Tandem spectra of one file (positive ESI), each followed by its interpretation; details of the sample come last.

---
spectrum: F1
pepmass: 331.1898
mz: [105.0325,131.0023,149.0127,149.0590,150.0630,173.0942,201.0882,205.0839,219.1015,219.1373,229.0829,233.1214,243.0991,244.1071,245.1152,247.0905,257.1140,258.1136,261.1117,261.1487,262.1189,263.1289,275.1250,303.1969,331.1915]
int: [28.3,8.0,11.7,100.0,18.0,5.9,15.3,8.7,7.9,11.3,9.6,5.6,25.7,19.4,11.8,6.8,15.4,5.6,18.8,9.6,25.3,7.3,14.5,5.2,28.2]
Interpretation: Tentative composition C20H27O4+. May be an in-source fragment. (p = 0.84). RT 470 s.
Peak formulas, by exact mass: 105.0325 = C7H5O+ | 149.0590 = C9H9O2+ (loss of C11H18O2) | 173.0942 = C12H13O+ (loss of C8H14O3) | 205.0839 = C12H13O3+ (loss of C8H14O) | 219.1015 = C13H15O3+ (loss of C7H12O) | 219.1373 = C14H19O2+ (loss of C6H8O2) | 243.0991 = C15H15O3+ (loss of C5H12O) | 244.1071 = C15H16O3+• | 245.1152 = C15H17O3+ (loss of C5H10O) | 261.1117 = C15H17O4+ (loss of C5H10) | 262.1189 = C15H18O4+• | 275.1250 = C16H19O4+ (loss of C4H8) | 331.1915 = C20H27O4+ precursor

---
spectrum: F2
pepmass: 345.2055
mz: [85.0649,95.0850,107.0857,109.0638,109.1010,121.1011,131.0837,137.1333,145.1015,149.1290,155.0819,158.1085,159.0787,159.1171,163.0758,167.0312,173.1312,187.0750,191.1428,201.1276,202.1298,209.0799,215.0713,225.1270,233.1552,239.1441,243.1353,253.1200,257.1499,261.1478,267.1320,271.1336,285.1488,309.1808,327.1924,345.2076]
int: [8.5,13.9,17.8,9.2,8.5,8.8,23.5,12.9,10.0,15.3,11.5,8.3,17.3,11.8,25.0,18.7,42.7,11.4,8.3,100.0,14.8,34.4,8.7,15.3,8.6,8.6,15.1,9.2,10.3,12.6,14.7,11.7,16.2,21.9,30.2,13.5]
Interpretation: Neutral losses: H2O to 327.1924. Small ions: 173.1312 C13H17+, 121.1011 C9H13+, 109.1010 C8H13+, 107.0857 C8H11+, 95.0850 C7H11+, 85.0649 C5H9O+. RT 390 s.

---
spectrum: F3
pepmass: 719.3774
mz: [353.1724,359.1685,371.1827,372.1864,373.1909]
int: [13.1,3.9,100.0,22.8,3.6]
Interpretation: Tentative composition C40H56NaO10+. Likely class: Prenol lipids. (p = 0.88). RT 407 s.

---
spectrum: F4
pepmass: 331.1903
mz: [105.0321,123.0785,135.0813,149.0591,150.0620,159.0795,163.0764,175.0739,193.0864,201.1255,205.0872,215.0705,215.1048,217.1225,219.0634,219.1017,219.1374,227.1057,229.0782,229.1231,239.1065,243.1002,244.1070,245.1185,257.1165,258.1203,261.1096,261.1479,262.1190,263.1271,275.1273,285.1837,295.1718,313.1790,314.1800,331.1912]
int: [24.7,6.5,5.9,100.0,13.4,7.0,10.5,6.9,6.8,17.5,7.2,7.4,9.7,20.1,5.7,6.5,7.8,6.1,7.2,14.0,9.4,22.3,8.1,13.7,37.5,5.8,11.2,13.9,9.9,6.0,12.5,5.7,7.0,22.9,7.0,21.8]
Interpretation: C20H27O4+; most likely C20H26O4 as [M+H]+. No structure assigned. (p = 0.70). RT 407 s.
Peak formulas, by exact mass: 105.0321 = C7H5O+ | 149.0591 = C9H9O2+ (loss of C11H18O2) | 159.0795 = C11H11O+ (loss of C9H16O3) | 175.0739 = C11H11O2+ (loss of C9H16O2) | 201.1255 = C14H17O+ (loss of C6H10O3) | 215.1048 = C14H15O2+ (loss of C6H12O2) | 219.0634 = C12H11O4+ (loss of C8H16) | 219.1017 = C13H15O3+ (loss of C7H12O) | 219.1374 = C14H19O2+ (loss of C6H8O2) | 227.1057 = C15H15O2+ (loss of C5H12O2) | 243.1002 = C15H15O3+ (loss of C5H12O) | 257.1165 = C16H17O3+ (loss of C4H10O) | 261.1096 = C15H17O4+ (loss of C5H10) | 261.1479 = C16H21O3+ (loss of C4H6O) | 263.1271 = C15H19O4+ (loss of C5H8) | 275.1273 = C16H19O4+ (loss of C4H8) | 285.1837 = C19H25O2+ (loss of CH2O2) | 313.1790 = C20H25O3+ (loss of H2O) | 331.1912 = C20H27O4+ precursor
Structure candidates for C20H26O4 [M+H]+, most likely first: CCC(=O)C1=C(O)C(C)(CC=C(C)C)C2=C(C=CC(C)(C)O2)C1=O 36% | CC(C)=CCC1C(=O)C(C(=O)C(C)C)=C(O)C2=C1OC(C)(C)C=C2 4% | other 60%

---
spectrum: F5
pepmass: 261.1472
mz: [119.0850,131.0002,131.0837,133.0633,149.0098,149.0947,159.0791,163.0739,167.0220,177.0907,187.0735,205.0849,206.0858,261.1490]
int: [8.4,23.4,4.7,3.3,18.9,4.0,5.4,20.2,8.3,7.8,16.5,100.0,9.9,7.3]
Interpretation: Tentative composition C16H21O3+. The call may need more than this one scan. (p = 0.59). RT 365 s.
Peak formulas, by exact mass: 119.0850 = C9H11+ (loss of C7H10O3) | 131.0837 = C10H11+ (loss of C6H10O3) | 159.0791 = C11H11O+ (loss of C5H10O2) | 163.0739 = C10H11O2+ (loss of C6H10O) | 177.0907 = C11H13O2+ (loss of C5H8O) | 187.0735 = C12H11O2+ (loss of C4H10O) | 205.0849 = C12H13O3+ (loss of C4H8) | 261.1490 = C16H21O3+ precursor

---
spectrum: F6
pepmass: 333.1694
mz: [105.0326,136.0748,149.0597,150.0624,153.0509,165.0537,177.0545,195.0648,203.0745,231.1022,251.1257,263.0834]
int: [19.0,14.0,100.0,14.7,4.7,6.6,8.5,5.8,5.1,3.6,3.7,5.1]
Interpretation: Tentative composition C19H25O5+. (p = 0.76). RT 347 s.
Peak formulas, by exact mass: 105.0326 = C7H5O+ | 149.0597 = C9H9O2+ (loss of C10H16O3) | 165.0537 = C9H9O3+ (loss of C10H16O2) | 177.0545 = C10H9O3+ (loss of C9H16O2) | 195.0648 = C10H11O4+ (loss of C9H14O)

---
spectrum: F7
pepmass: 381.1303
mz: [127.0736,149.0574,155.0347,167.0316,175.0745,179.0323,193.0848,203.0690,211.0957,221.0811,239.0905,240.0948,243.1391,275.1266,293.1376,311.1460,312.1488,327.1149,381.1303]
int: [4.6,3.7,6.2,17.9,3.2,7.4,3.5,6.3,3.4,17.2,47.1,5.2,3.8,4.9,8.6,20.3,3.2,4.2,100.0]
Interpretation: Tentative composition C20H22NaO6+. This scan alone may not settle the call. (p = 0.72). RT 393 s.
Peak formulas, by exact mass: 127.0736 = C7H11O2+ | 149.0574 = C7H10NaO2+ | 175.0745 = C11H11O2+ | 179.0323 = C9H7O4+ | 193.0848 = C11H13O3+ (loss of C9H9NaO3) | 203.0690 = C12H11O3+ (loss of C8H11NaO3) | 211.0957 = C11H15O4+ (loss of C9H7NaO2) | 239.0905 = C12H15O5+ (loss of C8H7NaO) | 275.1266 = C16H19O4+ (loss of C4H3NaO2) | 293.1376 = C16H21O5+ (loss of C4HNaO) | 381.1303 = C20H22NaO6+ precursor

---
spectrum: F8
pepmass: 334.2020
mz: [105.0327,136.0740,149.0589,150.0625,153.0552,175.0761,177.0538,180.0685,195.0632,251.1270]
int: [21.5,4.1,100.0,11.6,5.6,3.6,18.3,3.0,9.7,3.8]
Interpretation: Tentative composition C19H28NO4+. Another ion of the same compound would help confirm this. (p = 0.60). RT 348 s.
Peak formulas, by exact mass: 105.0327 = C7H5O+ | 136.0740 = C8H10NO+ (loss of C11H18O3) | 149.0589 = C9H9O2+ (loss of C10H19NO2) | 177.0538 = C10H9O3+ (loss of C9H19NO) | 195.0632 = C10H11O4+ (loss of C9H17N)

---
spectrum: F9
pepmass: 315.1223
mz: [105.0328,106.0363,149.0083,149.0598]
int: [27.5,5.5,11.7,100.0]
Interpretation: Likely Diethylene glycol dibenzoate, O=C(OCCOCCOC(=O)c1ccccc1)c1ccccc1 (C18H18O5, [M+H]+). (p = 0.80). RT 434 s.
Peak formulas, by exact mass: 105.0328 = C7H5O+ benzoyl | 149.0598 = C9H9O2+ (*CCOC(=O)c1ccccc1)
Structure candidates for C18H18O5 [M+H]+, most likely first: Diethylene glycol dibenzoate, O=C(OCCOCCOC(=O)c1ccccc1)c1ccccc1 80% | other 20%

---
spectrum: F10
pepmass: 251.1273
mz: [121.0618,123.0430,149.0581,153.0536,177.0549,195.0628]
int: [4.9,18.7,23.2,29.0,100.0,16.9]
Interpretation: Tentative composition C14H19O4+. This scan alone may not settle the call. RT 347 s.

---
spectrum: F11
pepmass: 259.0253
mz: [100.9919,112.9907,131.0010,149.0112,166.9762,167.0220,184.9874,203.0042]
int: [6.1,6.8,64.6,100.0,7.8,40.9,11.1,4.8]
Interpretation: Likely metal adduct ion. (p = 0.82). RT 471 s.

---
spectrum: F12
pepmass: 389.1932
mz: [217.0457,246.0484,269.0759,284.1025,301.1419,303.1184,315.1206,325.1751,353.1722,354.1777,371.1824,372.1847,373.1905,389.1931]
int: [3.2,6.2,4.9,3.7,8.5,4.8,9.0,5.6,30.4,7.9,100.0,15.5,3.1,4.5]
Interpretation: Tentative composition C20H30NaO6+. (p = 0.70). RT 305 s.
Peak formulas, by exact mass: 301.1419 = C18H21O4+ (loss of C2H9NaO2) | 303.1184 = C15H20NaO5+ (loss of C5H10O) | 325.1751 = C19H26NaO3+ (loss of CH2O2 + H2O) | 371.1824 = C20H28NaO5+ (loss of H2O) | 389.1931 = C20H30NaO6+ precursor

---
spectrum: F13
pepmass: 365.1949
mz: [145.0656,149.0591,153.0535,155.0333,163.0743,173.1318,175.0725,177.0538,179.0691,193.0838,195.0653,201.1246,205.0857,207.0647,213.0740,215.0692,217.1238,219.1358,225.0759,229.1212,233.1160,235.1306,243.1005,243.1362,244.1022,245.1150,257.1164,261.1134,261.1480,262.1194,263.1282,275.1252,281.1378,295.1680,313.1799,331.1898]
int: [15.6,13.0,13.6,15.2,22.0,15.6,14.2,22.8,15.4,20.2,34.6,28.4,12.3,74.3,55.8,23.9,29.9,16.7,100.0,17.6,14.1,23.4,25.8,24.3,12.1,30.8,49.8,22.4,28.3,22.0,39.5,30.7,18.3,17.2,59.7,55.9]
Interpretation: Tentative composition C20H29O6+. (p = 0.57). RT 304 s.
Peak formulas, by exact mass: 149.0591 = C9H9O2+ | 153.0535 = C8H9O3+ | 155.0333 = C7H7O4+ | 163.0743 = C10H11O2+ | 173.1318 = C13H17+ (loss of C7H12O6) | 177.0538 = C10H9O3+ (loss of C10H20O3) | 179.0691 = C10H11O3+ (loss of C10H18O3) | 193.0838 = C11H13O3+ (loss of C9H16O3) | 195.0653 = C10H11O4+ (loss of C10H18O2) | 205.0857 = C12H13O3+ (loss of C8H16O3) | 207.0647 = C11H11O4+ (loss of C9H18O2) | 213.0740 = C10H13O5+ (loss of C10H16O) | 219.1358 = C14H19O2+ (loss of C6H10O4) | 225.0759 = C11H13O5+ (loss of C9H16O) | 229.1212 = C15H17O2+ (loss of C5H12O4) | 233.1160 = C14H17O3+ (loss of C6H12O3) | 235.1306 = C14H19O3+ (loss of C6H10O3) | 243.1362 = C16H19O2+ (loss of C4H10O4) | 245.1150 = C15H17O3+ (loss of C5H12O3) | 261.1480 = C16H21O3+ (loss of C4H8O3) | 262.1194 = C15H18O4+• | 275.1252 = C16H19O4+ (loss of C4H10O2) | 281.1378 = C15H21O5+ (loss of C5H8O)

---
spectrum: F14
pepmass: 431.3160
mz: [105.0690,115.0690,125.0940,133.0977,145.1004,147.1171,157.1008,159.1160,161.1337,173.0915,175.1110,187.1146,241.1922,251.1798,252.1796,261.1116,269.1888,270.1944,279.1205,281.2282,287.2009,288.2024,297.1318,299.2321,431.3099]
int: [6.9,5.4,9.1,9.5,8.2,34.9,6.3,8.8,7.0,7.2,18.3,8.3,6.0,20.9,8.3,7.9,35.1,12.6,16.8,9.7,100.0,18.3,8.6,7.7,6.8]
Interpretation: Small ions: 159.1160 C12H15+, 157.1008 C12H13+, 145.1004 C11H13+, 105.0690 C8H9+. RT 369 s.

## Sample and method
Source given for the study: food metagenome
Instrument: maXis
Study design: A broad survey of food and beverage samples (plant, animal, fungal, complex foods and drinks) profiled by untargeted LC-MS/MS after a standard ethanol extraction. The design is a reference catalogue of many food types rather than a controlled intervention.
Sample metadata: food category: beverage_alcoholic; material: beverage; method: C18 reverse phase UHPLC, ESI positive, Bruker maXis impact HD; setting: liquid; extract: ethanol-water (9:1)
Title: GFOP - Food - Beverage - Data set 1
